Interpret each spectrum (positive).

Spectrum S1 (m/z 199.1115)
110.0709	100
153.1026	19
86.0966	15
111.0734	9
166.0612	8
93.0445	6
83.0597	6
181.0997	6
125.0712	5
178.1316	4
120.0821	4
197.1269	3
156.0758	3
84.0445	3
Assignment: No confident match or formula. Elutes at 62 s.

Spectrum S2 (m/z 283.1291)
120.0803	100	C8H10N+
136.0742	60
110.0708	44
165.0531	33
119.0484	29	C8H7O+
182.0836	23	C12H10N2+•
129.1030	22	C6H13N2O+
84.0818	20
147.0445	20	C9H7O2+
86.0960	18	C5H12N+
123.0454	18
112.0878	15
91.0542	12	C7H7+
86.0600	11	C4H8NO+
Assignment: Tentatively Thr-Tyr, CC(O)C(N)C(=O)NC(Cc1ccc(O)cc1)C(=O)O or a related isomer (C13H18N2O5, [M+H]+). Estimated probability 0.51. Elutes at 62 s.
Possible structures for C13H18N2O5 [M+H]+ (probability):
- Thr-Tyr, CC(O)C(N)C(=O)NC(Cc1ccc(O)cc1)C(=O)O 0.40
- other 0.60

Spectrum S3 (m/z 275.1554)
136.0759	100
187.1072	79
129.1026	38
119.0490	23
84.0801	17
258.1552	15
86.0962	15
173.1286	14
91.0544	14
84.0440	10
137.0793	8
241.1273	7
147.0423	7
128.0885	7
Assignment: Small ions: 129.1026 C6H13N2O+, 91.0544 C7H7+, 86.0962 C5H12N+, 84.0801 C5H10N+. Possible markers: 84.0801 (lysine or pipecolate immonium). Elutes at 63 s.

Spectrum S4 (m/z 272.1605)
127.0862	100	C6H11N2O+
215.1385	58	C10H19N2O3+ (loss of C2H3NO)
155.0824	17	C7H11N2O2+
110.0709	15	C5H8N3+
84.0809	11	C5H10N+
91.0551	9	C7H7+
112.0870	8	C5H10N3+
129.1012	7
86.0975	7
136.0714	7	C3H10N3O3+
120.0801	5	C8H10N+
216.1397	5
128.0690	5
187.1091	5
Assignment: Tentatively Gly-Pro-Val, CC(C)C(NC(=O)C1CCCN1C(=O)CN)C(=O)O or a related isomer (C12H21N3O4, [M+H]+). Estimated probability 0.66. Elutes at 64 s.
Possible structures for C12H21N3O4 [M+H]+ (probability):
- Gly-Pro-Val, CC(C)C(NC(=O)C1CCCN1C(=O)CN)C(=O)O 0.66
- other 0.34

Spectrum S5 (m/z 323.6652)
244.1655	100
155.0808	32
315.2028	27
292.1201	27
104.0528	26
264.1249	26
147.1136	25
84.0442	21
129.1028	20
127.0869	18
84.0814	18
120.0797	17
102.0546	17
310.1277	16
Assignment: Small ions: 102.0546 C4H8NO2+, 84.0814 C5H10N+, 84.0442 C4H6NO+. Possible markers: 84.0814 (lysine or pipecolate immonium), 84.0442 (glutamate or glutamine fragment). Elutes at 69 s.

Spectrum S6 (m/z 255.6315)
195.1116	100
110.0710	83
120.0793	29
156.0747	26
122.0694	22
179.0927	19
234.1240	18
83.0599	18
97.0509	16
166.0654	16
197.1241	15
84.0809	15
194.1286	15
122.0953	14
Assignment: Unassigned. Elutes at 69 s.

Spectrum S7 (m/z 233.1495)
86.0968	100	C5H12N+
84.0822	32
132.1023	16	C6H14NO2+
187.1438	15	C9H19N2O2+ (loss of CH2O2)
84.0440	13	C4H6NO+
110.0699	12
142.1194	11
83.0586	11
116.0722	9
129.1019	9	C6H13N2O+
175.0544	9
120.0800	8	C8H10N+
75.0636	8
87.0984	8
Assignment: Ion C10H21N2O4+, likely [M+H]+ of C10H20N2O4; structure open. Estimated probability 0.79. Elutes at 70 s.

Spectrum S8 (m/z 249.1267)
133.0325	100	C5H9O2S+
104.0535	93	C4H10NS+
150.0585	83	C5H12NO2S+ (loss of C5H9NO)
110.0698	40
142.1046	32
84.0800	29	C5H10N+
84.0430	23
136.0753	23	C8H10NO+
130.0512	20
86.0959	17	C5H12N+
107.0483	17	C7H7O+
141.1002	16
120.0803	15	C8H10N+
111.0289	15
Assignment: Tentative composition C10H21N2O3S+. Estimated probability 0.58. Elutes at 71 s.
Possible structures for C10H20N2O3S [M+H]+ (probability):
- 2-(5-aminopentanoylamino)-4-methylsulfanylbutanoic acid, CSCCC(NC(=O)CCCCN)C(=O)O 0.06
- 2-(butan-2-ylcarbamoylamino)-4-methylsulfanylbutanoic acid, CCC(C)NC(=O)NC(CCSC)C(=O)O 0.05
- 2-(4-aminopentanoylamino)-4-methylsulfanylbutanoic acid, CSCCC(NC(=O)CCC(C)N)C(=O)O (in silico) 0.04
- CSCCC(NC(=O)NCC(C)C)C(=O)O 0.03
- other 0.82

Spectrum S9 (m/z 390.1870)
86.0956	100	C5H12N+
259.0934	40	C10H15N2O6+
148.0595	36	C5H10NO4+
130.0498	35	C5H8NO3+
215.1396	35	C10H19N2O3+
84.0438	30	C4H6NO+
241.0809	21	C10H13N2O5+
102.0546	20	C4H8NO2+
196.1474	10
197.1270	9
129.1046	8
110.0695	8
87.0995	7
159.0761	6	C6H11N2O3+
Assignment: Tentatively Leu-Glu-Glu, CC(C)CC(N)C(=O)NC(CCC(=O)O)C(=O)NC(CCC(=O)O)C(=O)O or a related isomer (C16H27N3O8, [M+H]+). Estimated probability 0.52. Elutes at 72 s.
Possible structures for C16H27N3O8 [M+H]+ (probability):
- Leu-Glu-Glu, CC(C)CC(N)C(=O)NC(CCC(=O)O)C(=O)NC(CCC(=O)O)C(=O)O 0.40
- Ile-Glu-Glu, CCC(C)C(N)C(=O)NC(CCC(=O)O)C(=O)NC(CCC(=O)O)C(=O)O 0.06
- other 0.54

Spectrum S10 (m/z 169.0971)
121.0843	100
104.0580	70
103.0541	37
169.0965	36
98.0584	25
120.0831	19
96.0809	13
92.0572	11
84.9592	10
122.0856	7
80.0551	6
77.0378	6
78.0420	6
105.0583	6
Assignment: Tentative composition C8H13N2O2+. Elutes at 72 s.

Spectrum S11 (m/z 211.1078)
211.1083	100	C10H15N2O3+ (precursor)
98.0597	60	C5H8NO+
114.0547	46	C5H8NO2+ (loss of C5H7NO)
86.0594	27	C4H8NO+
110.0702	16
86.0964	8	C5H12N+
138.1274	7
120.0830	6
154.0738	5
84.9630	4
162.1038	4
116.0694	4
118.0666	3
112.0911	3
Assignment: Tentatively Cyclic-Pro-hyp, O=C1C2CC(O)CN2C(=O)C2CCCN12 or a related isomer (C10H14N2O3, [M+H]+). Estimated probability 0.61. Elutes at 73 s.
Possible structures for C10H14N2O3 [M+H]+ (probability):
- Cyclic-Pro-hyp, O=C1C2CC(O)CN2C(=O)C2CCCN12 0.61
- other 0.39

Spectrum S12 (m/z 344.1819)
116.0703	100	C5H10NO2+
201.1235	58	C9H17N2O3+
227.1021	47	C10H15N2O4+
102.0548	35	C4H8NO2+
84.0442	22	C4H6NO+
230.1151	22
110.0712	20	C5H8N3+
181.0967	13	C9H13N2O2+
229.1168	13
213.0880	12	C9H13N2O4+
209.0946	8
183.1134	7	C9H15N2O2+
129.1015	6	C6H13N2O+
156.1018	6	C8H14NO2+
Assignment: Tentatively Val-Glu-Pro, CC(C)C(N)C(=O)NC(CCC(=O)O)C(=O)N1CCCC1C(=O)O or a related isomer (C15H25N3O6, [M+H]+). Estimated probability 0.60. Elutes at 75 s.
Possible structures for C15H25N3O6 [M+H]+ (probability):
- Val-Glu-Pro, CC(C)C(N)C(=O)NC(CCC(=O)O)C(=O)N1CCCC1C(=O)O 0.60
- Glu-Val-Pro, CC(C)C(NC(=O)C(N)CCC(=O)O)C(=O)N1CCCC1C(=O)O 0.07
- other 0.33

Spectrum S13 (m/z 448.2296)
216.1224	100	C10H18NO4+
221.1289	65	C12H17N2O2+
269.1500	58	C13H21N2O4+
170.0803	46	C8H12NO3+
116.0705	31	C5H10NO2+
234.1348	30	C10H20NO5+
86.0955	26	C5H12N+
249.1226	23
150.0903	22
180.0999	22
198.1118	22	C10H16NO3+
364.1869	18	C18H26N3O5+ (loss of CH8O4)
223.1437	18	C12H19N2O2+
188.0903	17
Assignment: Ion C19H34N3O9+, likely [M+H]+ of C19H33N3O9; structure open. Estimated probability 0.85. Elutes at 75 s.
Possible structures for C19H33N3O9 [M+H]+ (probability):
- CC(NC(=O)C(NCC(=O)C(O)C(O)C(O)CO)C(C)C)C(=O)N1CCCC1C(=O)O (in silico) 0.18
- other 0.82

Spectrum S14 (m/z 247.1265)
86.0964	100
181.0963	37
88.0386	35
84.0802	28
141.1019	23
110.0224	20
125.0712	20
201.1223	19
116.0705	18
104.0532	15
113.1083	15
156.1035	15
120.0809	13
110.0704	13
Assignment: Small ions: 120.0809 C8H10N+, 110.0704 C5H8N3+, 88.0386 C3H6NO2+, 86.0964 C5H12N+, 84.0802 C5H10N+. Possible markers: 86.0964 (leucine or isoleucine immonium), 84.0802 (lysine or pipecolate immonium). Elutes at 77 s.

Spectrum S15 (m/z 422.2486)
241.1568	100	C15H19N3+•
84.0805	53	C5H10N+
195.1487	52	C11H19N2O+
369.2061	28
221.1280	27	C12H17N2O2+
210.1154	26	C14H14N2+•
110.0693	25
260.1959	24	C12H26N3O3+
269.1530	18
82.0660	17	C5H8N+
130.0858	17	C6H12NO2+
338.2063	16	C17H28N3O4+ (loss of CH8O4)
196.1530	16
86.0968	15	C5H12N+
Assignment: Tentative composition C18H36N3O8+. Estimated probability 0.67. Elutes at 77 s.

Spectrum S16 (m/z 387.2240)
187.1073	100	C8H15N2O3+
173.1282	50	C8H17N2O2+
86.0959	24	C5H12N+
215.1380	16	C10H19N2O3+
148.0606	13	C5H10NO4+
84.0798	12	C5H10N+
197.1283	12	C10H17N2O2+
188.1105	11
128.1083	10
84.0429	9
225.1220	7	C11H17N2O3+
86.0584	6
155.1163	5
102.0571	5
Assignment: Tentative composition C17H31N4O6+. Estimated probability 0.67. Elutes at 78 s.

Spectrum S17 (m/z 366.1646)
203.1014	100
136.0771	70
281.1497	46	C14H21N2O4+ (loss of CH4NNaO2)
122.0602	44	C7H8NO+
188.0924	42	C8H14NO4+
235.1431	33	C13H19N2O2+
86.0947	26
110.0712	23	C5H8N3+
129.1028	20	C6H13N2O+
170.0829	19	C11H10N2+•
223.1549	19	C10H23O5+
283.1689	18
329.1669	18
132.0995	16
Assignment: Ion C15H25N3NaO6+, likely [M+Na]+ of C15H25N3O6; structure open. Another ion of the same compound would help confirm this. Estimated probability 0.80. Elutes at 79 s.

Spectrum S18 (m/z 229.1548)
84.0447	100	C4H6NO+
86.0960	58	C5H12N+
116.0700	43	C5H10NO2+
229.1544	24	C11H21N2O3+ (precursor)
110.0704	24
84.0801	20	C5H10N+
165.0627	12
112.0764	12	C6H10NO+
136.0819	11
126.0609	10
125.0727	10
114.0903	10
184.0384	8
85.0428	8
Assignment: Ion C11H21N2O3+, likely [M+H]+ of C11H20N2O3; structure open. Likely class: Carboxylic acids and derivatives. Estimated probability 0.80. Elutes at 80 s.

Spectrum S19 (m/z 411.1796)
216.1228	100	C10H18NO4+
327.1380	36	C15H23N2O4S+ (loss of CH8O4)
150.0908	35	C9H12NO+
375.1562	25	C16H27N2O6S+ (loss of 2 H2O)
198.1136	23	C10H16NO3+
84.0815	20	C5H10N+
182.1192	19
276.0946	17	C10H16N2O7+•
180.1027	17	C10H14NO2+
150.0570	16
328.1395	16
96.0429	14
162.0915	13	C10H12NO+
249.1256	12	C10H21N2O3S+
Assignment: Ion C16H31N2O8S+, likely [M+H]+ of C16H30N2O8S; structure open. Estimated probability 0.86. Elutes at 80 s.
Possible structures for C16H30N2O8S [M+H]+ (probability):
- CSCCC(NC(=O)C(NCC(=O)C(O)C(O)C(O)CO)C(C)C)C(=O)O (in silico) 0.09
- CSCCC(NC(=O)C(NCC1(O)OCC(O)C(O)C1O)C(C)C)C(=O)O (in silico) 0.04
- other 0.87

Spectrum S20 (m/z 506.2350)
279.1334	100	C14H19N2O4+
216.1228	87	C10H18NO4+
307.1278	67
150.0937	43
422.1937	36	C20H28N3O7+ (loss of CH8O4)
116.0703	33	C5H10NO2+
225.1237	31	C11H17N2O3+
281.1494	30	C14H21N2O4+
182.1182	28	C10H16NO2+
230.1406	26	C14H18N2O+•
355.1512	25	C16H23N2O7+
198.1139	22
234.1333	19	C10H20NO5+
152.0557	18	C4H10NO5+
Assignment: Ion C21H36N3O11+, likely [M+H]+ of C21H35N3O11; structure open. Estimated probability 0.74. Elutes at 84 s.
Possible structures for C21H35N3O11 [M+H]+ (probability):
- CC(C)C(NCC(=O)C(O)C(O)C(O)CO)C(=O)NC(CCC(=O)O)C(=O)N1CCCC1C(=O)O (in silico) 0.13
- other 0.87

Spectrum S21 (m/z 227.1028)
181.0976	100	C9H13N2O2+ (loss of CH2O2)
84.0450	62	C4H6NO+
125.0696	25
209.0923	23	C10H13N2O3+ (loss of H2O)
84.0796	22
116.0696	14
120.0779	13
110.0715	11
126.0566	9
182.0994	9
129.1037	8
85.0476	8
184.0390	6
117.0728	6
Assignment: Composition C10H15N2O4+; not identified further. This scan alone may not settle the call. Estimated probability 0.98. Elutes at 87 s.

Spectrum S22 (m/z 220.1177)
110.0724	100
120.0784	92
86.0965	84	C5H12N+
132.0442	59	C8H6NO+ (loss of CH12O4)
124.0758	50	C7H10NO+ (loss of C2H8O4)
95.0493	37	C6H7O+
184.0962	37	C9H14NO3+ (loss of 2 H2O)
130.0659	30	C9H8N+ (loss of H10O5)
175.0891	27
96.0802	26	C6H10N+
156.0756	26
93.0471	25
84.0448	24	C4H6NO+
113.0595	19	C6H9O2+
Assignment: Ion C9H18NO5+, likely [M+H]+ of C9H17NO5; structure open. Estimated probability 0.84. Elutes at 87 s.
Possible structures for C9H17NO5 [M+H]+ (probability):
- pantothenic acid, CC(C)(CO)C(O)C(=O)NCCC(=O)O 0.36
- Hyacinthacine c4, CC1C(O)C(O)C2C(O)C(O)C(CO)N12 0.09
- 3-[(2,4-dihydroxy-4-methylpentanoyl)amino]propanoic acid, CC(C)(O)CC(O)C(=O)NCCC(=O)O 0.03
- other 0.52

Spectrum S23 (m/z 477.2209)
203.1034	100	C8H15N2O4+
86.0961	83	C5H12N+
140.0705	62	C7H10NO2+
102.0541	61	C4H8NO2+
229.1184	55	C10H17N2O4+
231.0997	54	C12H13N3O2+•
129.1025	53	C6H13N2O+
183.1146	48
84.0444	41	C4H6NO+
119.0840	40
141.0665	39	C6H9N2O2+
185.0883	38
143.1135	37
249.0954	33
Assignment: Ion C19H33N4O10+, likely [M+H]+ of C19H32N4O10; structure open. This scan alone may not settle the call. Estimated probability 0.87. Elutes at 88 s.

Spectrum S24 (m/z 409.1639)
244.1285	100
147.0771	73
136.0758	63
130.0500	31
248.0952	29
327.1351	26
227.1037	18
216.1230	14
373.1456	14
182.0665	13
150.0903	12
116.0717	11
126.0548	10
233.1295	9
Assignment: Small ions: 136.0758 C8H10NO+, 130.0500 C5H8NO3+. Possible markers: 136.0758 (tyrosine immonium). Elutes at 89 s.

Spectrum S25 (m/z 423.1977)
339.1519	100
369.1715	97
321.1440	86	C16H21N2O5+
84.0456	57
102.0539	54
243.1330	53	C11H19N2O4+
351.1521	53
86.0956	47	C5H12N+
197.1259	44
192.0665	40	C10H10NO3+
246.0978	40	C10H16NO6+
174.0537	36
97.0308	33
110.0704	32
Assignment: Ion C17H31N2O10+, likely [M+H]+ of C17H30N2O10; structure open. Likely class: Carboxylic acids and derivatives. This scan alone may not settle the call. Estimated probability 0.83. Elutes at 89 s.

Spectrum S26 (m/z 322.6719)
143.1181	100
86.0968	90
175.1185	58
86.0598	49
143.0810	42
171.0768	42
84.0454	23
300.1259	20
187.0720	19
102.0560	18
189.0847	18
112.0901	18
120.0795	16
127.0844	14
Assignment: Small ions: 86.0968 C5H12N+, 86.0598 C4H8NO+. Possible markers: 86.0968 (leucine or isoleucine immonium). Elutes at 90 s.

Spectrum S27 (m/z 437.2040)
280.1190	100	C14H18NO5+
136.0754	78	C8H10NO+
203.1032	64	C8H15N2O4+
357.1431	42	C19H21N2O5+ (loss of CH8N2O2)
405.1647	35
116.0712	26	C5H10NO2+
114.0555	16	C5H8NO2+
107.0489	14	C7H7O+
187.0773	13
178.0857	13	C10H12NO2+
423.1782	13
281.1185	12	C18H17O3+
229.1317	12
207.1105	12
Assignment: Ion C20H29N4O7+, likely [M+H]+ of C20H28N4O7; structure open. Estimated probability 0.78. Elutes at 90 s.

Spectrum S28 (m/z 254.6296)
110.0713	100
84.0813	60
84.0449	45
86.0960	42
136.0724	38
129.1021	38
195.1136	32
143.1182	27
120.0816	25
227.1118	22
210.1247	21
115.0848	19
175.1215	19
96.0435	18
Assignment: No confident match or formula. Elutes at 91 s.

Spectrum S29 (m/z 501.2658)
203.1036	100
157.1326	73	C8H17N2O+
185.1287	39	C9H17N2O2+
86.0966	28	C5H12N+
216.1245	27	C11H14N5+
279.1337	26	C14H19N2O4+
241.0838	25	C11H9N6O+
283.0934	23	C12H15N2O6+
299.1338	22	C12H19N4O5+
230.1372	21
187.1074	20	C8H15N2O3+
307.1276	18
129.1014	17	C6H13N2O+
150.0906	16	C9H12NO+
Assignment: Ion C21H37N6O8+, likely [M+H]+ of C21H36N6O8; structure open. Estimated probability 0.89. Elutes at 91 s.

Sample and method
Sample origin: Parabacteroides goldsteinii
Instrument: maXis
Extract: methanol
Strain: Parabacteroides goldsteinii CC87F
Medium: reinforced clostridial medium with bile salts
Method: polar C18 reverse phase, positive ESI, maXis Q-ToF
Time: 72 h anaerobic incubation
Material: bacterial culture
Project: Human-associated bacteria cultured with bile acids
